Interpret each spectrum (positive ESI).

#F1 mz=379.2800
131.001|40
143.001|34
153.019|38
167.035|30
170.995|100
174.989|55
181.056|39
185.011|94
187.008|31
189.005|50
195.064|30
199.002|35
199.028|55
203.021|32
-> Tentative composition C23H39O4+. A better scan would help confirm this. Much of the strong signal is not assigned to this ion. Observed at 752 s.

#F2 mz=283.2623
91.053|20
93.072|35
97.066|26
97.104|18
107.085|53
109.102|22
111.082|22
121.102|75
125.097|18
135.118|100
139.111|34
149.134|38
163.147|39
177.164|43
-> Likely formula C18H34O2 ([M+H]+, ion C18H35O2+). Observed at 753 s.
Fragment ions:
91.053 C7H7+ (loss of C11H28O2)
97.066 C6H9O+ (loss of C12H26O)
107.085 C8H11+ (loss of C10H24O2)
109.102 C8H13+ (loss of C10H22O2)
111.082 C7H11O+ (loss of C11H24O)
121.102 C9H13+ (loss of C9H22O2)
125.097 C8H13O+ (loss of C10H22O)
135.118 C10H15+ (loss of C8H20O2)
139.111 C9H15O+ (loss of C9H20O)
149.134 C11H17+ (loss of C7H18O2)

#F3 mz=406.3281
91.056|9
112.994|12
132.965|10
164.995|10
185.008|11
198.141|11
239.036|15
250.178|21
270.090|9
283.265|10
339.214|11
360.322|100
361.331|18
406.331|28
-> Candidate ion formulas, none certain: C20H44N3O5+, score 0.20. Precursor loses CH2O2 to 360.322. Observed at 757 s.

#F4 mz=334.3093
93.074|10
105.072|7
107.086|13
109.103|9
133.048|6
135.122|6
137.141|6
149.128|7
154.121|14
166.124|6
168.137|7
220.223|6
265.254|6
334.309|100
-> Tentative composition C22H40NO+. A better scan would help confirm this. Observed at 759 s.

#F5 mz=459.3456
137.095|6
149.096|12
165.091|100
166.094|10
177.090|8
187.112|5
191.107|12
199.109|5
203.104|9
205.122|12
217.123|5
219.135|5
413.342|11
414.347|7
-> Likely formula C29H46O4 ([M+H]+, ion C29H47O4+). Observed at 763 s.
Fragment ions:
137.095 C9H13O+
149.096 C10H13O+
165.091 C10H13O2+
177.090 C11H13O2+
187.112 C13H15O+
191.107 C12H15O2+
205.122 C13H17O2+
217.123 C14H17O2+
413.342 C28H45O2+ (loss of CH2O2)
Structure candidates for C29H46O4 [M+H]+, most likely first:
CC(=CCCC(C)CCCC(C)CCCC1(C)CCc2c(C)c(O)c(C)c(C)c2O1)C(=O)O (in silico): 0.14
Cc1c(C)c2c(c(C=O)c1O)CCC(C)(C(=O)CCC(C)CCCC(C)CCCC(C)C)O2: 0.10
none of these: 0.76

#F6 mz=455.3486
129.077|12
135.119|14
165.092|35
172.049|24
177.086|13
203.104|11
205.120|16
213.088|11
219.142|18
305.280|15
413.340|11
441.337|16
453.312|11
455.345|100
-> Precursor loses C2H2O to 413.340. Observed at 764 s.

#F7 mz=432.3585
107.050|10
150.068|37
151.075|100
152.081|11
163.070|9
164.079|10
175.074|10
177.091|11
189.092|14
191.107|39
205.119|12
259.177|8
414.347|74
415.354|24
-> Candidate ion formulas, none certain: C26H46N3O2+, score 0.78; C24H51NO3P+, score 0.18. The first would be C26H45N3O2 as [M+H]+. Under C26H46N3O2+: peaks explained: 414.347 C26H44N3O+, 191.107 C12H15O2+, 189.092 C12H13O2+, 177.091 C11H13O2+, 151.075 C9H11O2+, 107.050 C7H7O+. Observed at 766 s.

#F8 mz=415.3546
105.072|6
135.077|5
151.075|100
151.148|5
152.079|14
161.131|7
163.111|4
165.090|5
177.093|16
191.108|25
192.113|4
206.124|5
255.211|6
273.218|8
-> Tentative composition C28H47O2+. Observed at 768 s.
Fragment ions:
151.075 C9H11O2+
151.148 C11H19+
163.111 C11H15O+
165.090 C10H13O2+
177.093 C11H13O2+
191.108 C12H15O2+
255.211 C19H27+ (loss of C9H20O2)
Structure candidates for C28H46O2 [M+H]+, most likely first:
CC(C)=CCCC(C)CCCC(C)CCCC1(C)CCc2cc(O)c(C)c(C)c2O1: 0.28
CC(C)=CCCC(C)CCCC(C)CCCC1(C)CCc2c(C)c(O)cc(C)c2O1: 0.13
none of these: 0.59

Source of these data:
Organism or sample type: Homo sapiens
Instrument: maXis
Study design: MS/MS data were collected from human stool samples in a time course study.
Material: stool
Method: maXis instrument, MS/MS
Data set: Human Stool Study from Human Stool
